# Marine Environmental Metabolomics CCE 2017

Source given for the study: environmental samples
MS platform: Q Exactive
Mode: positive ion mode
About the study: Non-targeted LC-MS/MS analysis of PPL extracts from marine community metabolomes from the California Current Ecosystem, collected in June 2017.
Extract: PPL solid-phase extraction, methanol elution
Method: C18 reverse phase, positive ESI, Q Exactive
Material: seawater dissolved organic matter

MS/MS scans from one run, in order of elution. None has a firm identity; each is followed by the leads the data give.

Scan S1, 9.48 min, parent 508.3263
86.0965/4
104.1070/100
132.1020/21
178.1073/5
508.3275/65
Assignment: Likely CCC=CCC=CCC=CCC=CCC=CCC(=O)OCC(O)COC(OCC[N+](C)(C)C)C(=O)[O-] or a close isomer (C28H45NO7, [M+H]+).
Assigned peaks: 86.0965 C5H12N+ | 104.1070 C5H14NO+ | 132.1020 C6H14NO2+ | 178.1073 C7H16NO4+ | 508.3275 C28H46NO7+ (precursor)
Possible structures for C28H45NO7 [M+H]+ (probability): CCC=CCC=CCC=CCC=CCC=CCC(=O)OCC(O)COC(OCC[N+](C)(C)C)C(=O)[O-] (71%) | none of these (29%)

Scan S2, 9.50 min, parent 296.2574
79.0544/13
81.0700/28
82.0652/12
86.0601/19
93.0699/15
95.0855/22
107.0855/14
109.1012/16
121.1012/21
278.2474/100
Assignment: Tentatively the lipid SPB 18:3;O2 (C18H33NO2, [M+H]+).
Assigned peaks: 79.0544 C6H7+ | 81.0700 C6H9+ | 82.0652 C5H8N+ | 86.0601 C4H8NO+ | 93.0699 C7H9+ | 95.0855 C7H11+ | 107.0855 C8H11+ loss of C10H23NO2 | 109.1012 C8H13+ loss of C10H21NO2 | 121.1012 C9H13+ loss of C9H21NO2 | 278.2474 C18H32NO+ loss of H2O

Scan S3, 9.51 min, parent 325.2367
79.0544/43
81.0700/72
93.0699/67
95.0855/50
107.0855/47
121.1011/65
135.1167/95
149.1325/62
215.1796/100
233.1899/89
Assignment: Likely the lipid MG 16:3 (C19H32O4, [M+H]+).
Assigned peaks: 79.0544 C6H7+ | 81.0700 C6H9+ | 93.0699 C7H9+ | 95.0855 C7H11+ | 107.0855 C8H11+ | 121.1011 C9H13+ | 135.1167 C10H15+ loss of C9H18O4 | 149.1325 C11H17+ loss of C8H16O4 | 215.1796 C16H23+ loss of C3H10O4 | 233.1899 C16H25O+ loss of C3H8O3

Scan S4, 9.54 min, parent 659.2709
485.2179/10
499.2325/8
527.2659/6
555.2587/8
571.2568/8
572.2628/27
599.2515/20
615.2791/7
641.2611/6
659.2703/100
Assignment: Ion formula probably C35H39N4O9+.
Assigned peaks: 641.2611 C35H37N4O8+ loss of H2O | 659.2703 C35H39N4O9+ (precursor)

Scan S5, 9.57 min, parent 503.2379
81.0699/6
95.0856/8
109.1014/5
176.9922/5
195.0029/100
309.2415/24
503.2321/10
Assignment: Likely the lipid LPG 16:2 (C22H41O9P, [M+Na]+).
Assigned peaks: 81.0699 C6H9+ | 95.0856 C7H11+ | 109.1014 C8H13+ | 176.9922 C3H7NaO5P+ | 195.0029 C3H9NaO6P+ | 309.2415 C19H33O3+ loss of C3H8NaO6P

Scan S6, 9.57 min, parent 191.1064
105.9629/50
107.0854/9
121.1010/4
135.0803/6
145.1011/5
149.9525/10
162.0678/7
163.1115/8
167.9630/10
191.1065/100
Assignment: Ion formula probably C12H15O2+.

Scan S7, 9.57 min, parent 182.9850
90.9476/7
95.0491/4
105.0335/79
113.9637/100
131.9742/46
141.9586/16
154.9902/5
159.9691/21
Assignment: Reads as inorganic or metal-containing ion.

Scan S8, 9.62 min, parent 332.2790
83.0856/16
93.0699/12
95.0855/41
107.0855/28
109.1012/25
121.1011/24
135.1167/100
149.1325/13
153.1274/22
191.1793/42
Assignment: C18H38NO4+; most likely C18H34O4 as [M+NH4]+. No structure assigned.
Assigned peaks: 83.0856 C6H11+ | 93.0699 C7H9+ | 95.0855 C7H11+ | 107.0855 C8H11+ | 109.1012 C8H13+ | 121.1011 C9H13+ | 135.1167 C10H15+ loss of C8H23NO4 | 149.1325 C11H17+ loss of C7H21NO4 | 153.1274 C10H17O+ loss of C8H21NO3
Possible structures for C18H34O4 [M+NH4]+ (probability): CC(C)CC(C)(C#CC(C)(CC(C)C)OCCO)OCCO (29%) | none of these (71%)

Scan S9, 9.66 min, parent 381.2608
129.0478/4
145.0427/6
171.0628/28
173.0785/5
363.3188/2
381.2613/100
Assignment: Ion formula probably C20H38NaO5+. A better scan would help confirm this.
Assigned peaks: 171.0628 C6H12NaO4+ | 173.0785 C6H14NaO4+ | 381.2613 C20H38NaO5+ (precursor)

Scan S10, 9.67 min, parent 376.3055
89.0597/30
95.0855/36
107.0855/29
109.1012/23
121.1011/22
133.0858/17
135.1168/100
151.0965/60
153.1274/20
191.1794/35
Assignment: C20H42NO5+; most likely C20H38O5 as [M+NH4]+. No structure assigned.
Assigned peaks: 95.0855 C7H11+ | 107.0855 C8H11+ | 109.1012 C8H13+ | 121.1011 C9H13+ | 135.1168 C10H15+ | 151.0965 C6H15O4+ | 153.1274 C10H17O+ | 191.1794 C14H23+ loss of C6H19NO5

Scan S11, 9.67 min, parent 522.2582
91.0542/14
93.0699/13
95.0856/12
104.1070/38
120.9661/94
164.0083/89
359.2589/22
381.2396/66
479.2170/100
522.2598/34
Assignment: Likely the lipid LPE 20:5 (C25H42NO7P, [M+Na]+).
Assigned peaks: 91.0542 C7H7+ | 93.0699 C7H9+ | 95.0856 C7H11+ | 104.1070 C5H14NO+ | 164.0083 C2H8NNaO4P+ | 359.2589 C23H35O3+ loss of C2H7NNaO4P | 381.2396 C23H34NaO3+ loss of C2H8NO4P | 479.2170 C23H37NaO7P+ loss of C2H5N | 522.2598 C25H42NNaO7P+ (precursor)

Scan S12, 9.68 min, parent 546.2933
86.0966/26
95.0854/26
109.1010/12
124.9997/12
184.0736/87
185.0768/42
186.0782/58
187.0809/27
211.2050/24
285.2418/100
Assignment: Fragments with one fitting formula: 109.1010 C8H13+, 95.0854 C7H11+, 86.0966 C5H12N+. Formula candidates: C30H41N3NaO5+ 0.08.

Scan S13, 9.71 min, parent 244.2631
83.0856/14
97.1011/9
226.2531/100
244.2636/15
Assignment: Tentatively the lipid SPB 15:0;O (C15H33NO, [M+H]+).
Assigned peaks: 83.0856 C6H11+ loss of C9H23NO | 97.1011 C7H13+ loss of C8H21NO | 226.2531 C15H32N+ loss of H2O | 244.2636 C15H34NO+ (precursor)

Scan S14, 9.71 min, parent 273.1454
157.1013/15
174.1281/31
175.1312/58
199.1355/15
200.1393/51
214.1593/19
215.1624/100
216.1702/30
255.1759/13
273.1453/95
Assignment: Ion formula probably C15H22NaO3+. A better scan would help confirm this.

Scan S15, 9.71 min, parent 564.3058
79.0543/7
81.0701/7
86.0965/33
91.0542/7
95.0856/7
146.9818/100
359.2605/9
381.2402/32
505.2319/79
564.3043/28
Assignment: Likely the lipid LPC 20:5 (C28H48NO7P, [M+Na]+).
Assigned peaks: 79.0543 C6H7+ | 81.0701 C6H9+ | 86.0965 C5H12N+ | 91.0542 C7H7+ | 95.0856 C7H11+ | 146.9818 C2H5NaO4P+ | 505.2319 C25H39NaO7P+ loss of C3H9N | 564.3043 C28H48NNaO7P+ (precursor)

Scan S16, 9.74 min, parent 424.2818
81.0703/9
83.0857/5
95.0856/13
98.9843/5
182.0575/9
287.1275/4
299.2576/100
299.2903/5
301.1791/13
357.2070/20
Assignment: Formula candidates: C20H43NO6P+ 0.56. The first would be C20H42NO6P as [M+H]+. Assuming C20H43NO6P+: peaks explained: 299.2576 C18H35O3+, 182.0575 C5H13NO4P+, 98.9843 H4O4P+, 95.0856 C7H11+, 83.0857 C6H11+, 81.0703 C6H9+.

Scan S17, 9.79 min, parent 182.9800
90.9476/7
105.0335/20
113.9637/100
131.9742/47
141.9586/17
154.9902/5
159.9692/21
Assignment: Reads as inorganic or metal-containing ion.

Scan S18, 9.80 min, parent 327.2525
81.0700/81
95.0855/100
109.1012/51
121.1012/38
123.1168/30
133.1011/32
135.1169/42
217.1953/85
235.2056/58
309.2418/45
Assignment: Tentatively the lipid MG 16:2 (C19H34O4, [M+H]+).
Assigned peaks: 81.0700 C6H9+ | 95.0855 C7H11+ | 109.1012 C8H13+ | 121.1012 C9H13+ | 123.1168 C9H15+ | 133.1011 C10H13+ loss of C9H22O4 | 135.1169 C10H15+ loss of C9H20O4 | 217.1953 C16H25+ loss of C3H10O4 | 235.2056 C16H27O+ loss of C3H8O3 | 309.2418 C19H33O3+ loss of H2O

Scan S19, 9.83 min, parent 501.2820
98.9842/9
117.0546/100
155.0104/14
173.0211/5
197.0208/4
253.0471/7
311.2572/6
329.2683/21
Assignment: Tentatively the lipid LPG 16:0;O (C22H45O10P, [M+H]+).
Assigned peaks: 98.9842 H4O4P+ | 117.0546 C5H9O3+ | 155.0104 C3H8O5P+ | 173.0211 C3H10O6P+ | 197.0208 C5H10O6P+ | 253.0471 C8H14O7P+ | 311.2572 C19H35O3+ loss of C3H11O7P | 329.2683 C19H37O4+ loss of C3H9O6P

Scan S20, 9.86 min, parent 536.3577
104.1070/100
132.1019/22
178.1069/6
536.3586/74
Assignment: [M+H]+ of C30H49NO7; a weak lead is LDGCC 20:5, CCC=CCC=CCC=CCC=CCC=CCCCC(=O)OCC(O)COC(OCC[N+](C)(C)C)C(=O)[O-] or something close to it. A better scan would help confirm this.
Assigned peaks: 104.1070 C5H14NO+ | 132.1019 C6H14NO2+ | 178.1069 C7H16NO4+ | 536.3586 C30H50NO7+ (precursor)
Possible structures for C30H49NO7 [M+H]+ (probability): LDGCC 20:5, CCC=CCC=CCC=CCC=CCC=CCCCC(=O)OCC(O)COC(OCC[N+](C)(C)C)C(=O)[O-] (19%) | none of these (81%)

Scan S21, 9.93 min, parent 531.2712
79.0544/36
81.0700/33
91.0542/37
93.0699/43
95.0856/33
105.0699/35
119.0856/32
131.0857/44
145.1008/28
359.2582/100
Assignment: Tentatively the lipid LPG 20:5 (C26H43O9P, [M+H]+).
Assigned peaks: 79.0544 C6H7+ | 81.0700 C6H9+ | 91.0542 C7H7+ | 93.0699 C7H9+ | 95.0856 C7H11+ | 105.0699 C8H9+ | 119.0856 C9H11+ | 131.0857 C10H11+ | 145.1008 C11H13+ | 359.2582 C23H35O3+ loss of C3H9O6P

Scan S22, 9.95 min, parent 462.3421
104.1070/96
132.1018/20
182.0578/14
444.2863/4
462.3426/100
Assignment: [M+H]+ of C24H47NO7; a weak lead is LDGCC 14:0, CCCCCCCCCCCCCC(=O)OCC(O)COC(OCC[N+](C)(C)C)C(=O)[O-] or something close to it.
Assigned peaks: 104.1070 C5H14NO+ | 132.1018 C6H14NO2+ | 182.0578 C9H10O4+• | 462.3426 C24H48NO7+ (precursor)
Possible structures for C24H47NO7 [M+H]+ (probability): LDGCC 14:0, CCCCCCCCCCCCCC(=O)OCC(O)COC(OCC[N+](C)(C)C)C(=O)[O-] (62%) | none of these (38%)

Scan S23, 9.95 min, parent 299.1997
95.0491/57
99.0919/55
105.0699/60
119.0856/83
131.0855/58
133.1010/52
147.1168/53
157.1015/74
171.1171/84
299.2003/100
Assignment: Fragments with one fitting formula: 171.1171 C13H15+, 157.1015 C12H13+, 147.1168 C11H15+, 133.1010 C10H13+, 131.0855 C10H11+, 119.0856 C9H11+, 105.0699 C8H9+, 99.0919 C5H11N2+, 95.0491 C6H7O+.

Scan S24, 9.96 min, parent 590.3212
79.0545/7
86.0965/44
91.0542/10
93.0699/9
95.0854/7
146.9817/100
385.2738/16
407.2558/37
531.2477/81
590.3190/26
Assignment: Tentatively the lipid LPC 22:6 (C30H50NO7P, [M+Na]+).
Assigned peaks: 79.0545 C6H7+ | 86.0965 C5H12N+ | 91.0542 C7H7+ | 93.0699 C7H9+ | 95.0854 C7H11+ | 146.9817 C2H5NaO4P+ | 385.2738 C25H37O3+ | 531.2477 C27H41NaO7P+ loss of C3H9N | 590.3190 C30H50NNaO7P+ (precursor)

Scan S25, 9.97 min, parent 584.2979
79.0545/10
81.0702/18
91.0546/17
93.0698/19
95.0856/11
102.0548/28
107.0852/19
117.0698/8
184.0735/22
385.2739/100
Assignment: Ion formula probably C29H47NO9P+.
Assigned peaks: 79.0545 C6H7+ | 81.0702 C6H9+ | 91.0546 C7H7+ | 93.0698 C7H9+ | 95.0856 C7H11+ | 102.0548 C4H8NO2+ | 107.0852 C8H11+ | 117.0698 C9H9+ | 184.0735 C5H15NO4P+ | 385.2739 C25H37O3+ loss of C4H10NO6P

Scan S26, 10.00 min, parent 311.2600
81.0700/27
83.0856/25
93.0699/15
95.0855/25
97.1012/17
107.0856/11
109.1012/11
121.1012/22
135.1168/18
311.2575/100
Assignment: Fragments with one fitting formula: 135.1168 C10H15+, 121.1012 C9H13+, 109.1012 C8H13+, 107.0856 C8H11+, 97.1012 C7H13+, 95.0855 C7H11+, 93.0699 C7H9+, 83.0856 C6H11+, 81.0700 C6H9+.

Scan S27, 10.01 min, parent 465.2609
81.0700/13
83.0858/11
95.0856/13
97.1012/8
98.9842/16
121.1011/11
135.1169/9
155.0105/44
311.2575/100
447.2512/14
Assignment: Ion formula probably C22H42O8P+.
Assigned peaks: 81.0700 C6H9+ | 83.0858 C6H11+ | 95.0856 C7H11+ | 97.1012 C7H13+ | 98.9842 H4O4P+ | 121.1011 C9H13+ | 135.1169 C10H15+ | 155.0105 C3H8O5P+ | 311.2575 C19H35O3+ loss of C3H7O5P | 447.2512 C22H40O7P+ loss of H2O

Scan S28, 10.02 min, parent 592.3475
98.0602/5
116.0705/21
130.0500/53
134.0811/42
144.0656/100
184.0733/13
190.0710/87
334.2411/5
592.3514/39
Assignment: Fragments with one fitting formula: 144.0656 C6H10NO3+, 134.0811 C5H12NO3+, 130.0500 C5H8NO3+, 116.0705 C5H10NO2+, 98.0602 C5H8NO+. Formula candidates: C32H50NO9+ 0.72.

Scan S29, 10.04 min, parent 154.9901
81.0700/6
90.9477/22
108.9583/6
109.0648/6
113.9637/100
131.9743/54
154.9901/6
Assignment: Probably not a sample metabolite as such: iron adduct ion, FeC4H7N2O+.

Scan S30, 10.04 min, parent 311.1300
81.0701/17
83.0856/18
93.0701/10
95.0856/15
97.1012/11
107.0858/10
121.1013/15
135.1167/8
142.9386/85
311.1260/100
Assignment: Fragments with one fitting formula: 135.1167 C10H15+, 121.1013 C9H13+, 107.0858 C8H11+, 97.1012 C7H13+, 95.0856 C7H11+, 93.0701 C7H9+, 83.0856 C6H11+, 81.0701 C6H9+.

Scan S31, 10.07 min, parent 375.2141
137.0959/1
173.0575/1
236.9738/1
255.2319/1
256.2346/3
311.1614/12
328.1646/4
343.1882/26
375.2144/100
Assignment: Ion formula probably C20H32NaO5+.
Assigned peaks: 137.0959 C9H13O+ | 173.0575 C9H10NaO2+ | 255.2319 C16H31O2+ loss of C4HNaO3 | 343.1882 C19H28NaO4+ loss of CH4O | 375.2144 C20H32NaO5+ (precursor)

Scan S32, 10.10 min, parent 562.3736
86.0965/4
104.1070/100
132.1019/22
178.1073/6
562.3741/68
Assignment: [M+H]+ of C32H51NO7; a weak lead is LDGCC 22:6, CCC=CCC=CCC=CCC=CCC=CCC=CCCC(=O)OCC(O)COC(OCC[N+](C)(C)C)C(=O)[O-] or something close to it. Likely class: Glycerolipids.
Assigned peaks: 86.0965 C5H12N+ | 104.1070 C5H14NO+ | 132.1019 C6H14NO2+ | 178.1073 C7H16NO4+ | 562.3741 C32H52NO7+ (precursor)
Possible structures for C32H51NO7 [M+H]+ (probability): LDGCC 22:6, CCC=CCC=CCC=CCC=CCC=CCC=CCCC(=O)OCC(O)COC(OCC[N+](C)(C)C)C(=O)[O-] (66%) | CCC=CCC=CCC=CCC=CCC=CCC=CCCC(=O)OC(CO)COC(OCC[N+](C)(C)C)C(=O)[O-] (in silico) (3%) | none of these (31%)

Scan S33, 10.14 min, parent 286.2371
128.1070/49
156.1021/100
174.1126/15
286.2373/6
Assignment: C16H32NO3+; most likely C16H31NO3 as [M+H]+. No structure assigned.
Assigned peaks: 128.1070 C7H14NO+ loss of C9H18O2 | 156.1021 C8H14NO2+ loss of C8H18O | 174.1126 C8H16NO3+ loss of C8H16 | 286.2373 C16H32NO3+ (precursor)

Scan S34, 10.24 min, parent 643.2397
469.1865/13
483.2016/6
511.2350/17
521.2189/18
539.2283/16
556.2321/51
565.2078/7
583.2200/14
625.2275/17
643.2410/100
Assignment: C34H35N4O9+; most likely C34H34N4O9 as [M+H]+. No structure assigned.
Assigned peaks: 511.2350 C30H31N4O4+ loss of C4H4O5 | 556.2321 C33H34NO7+ loss of CHN3O2 | 565.2078 C32H29N4O6+ loss of C2H6O3 | 583.2200 C32H31N4O7+ loss of C2H4O2 | 625.2275 C34H33N4O8+ loss of H2O | 643.2410 C34H35N4O9+ (precursor)
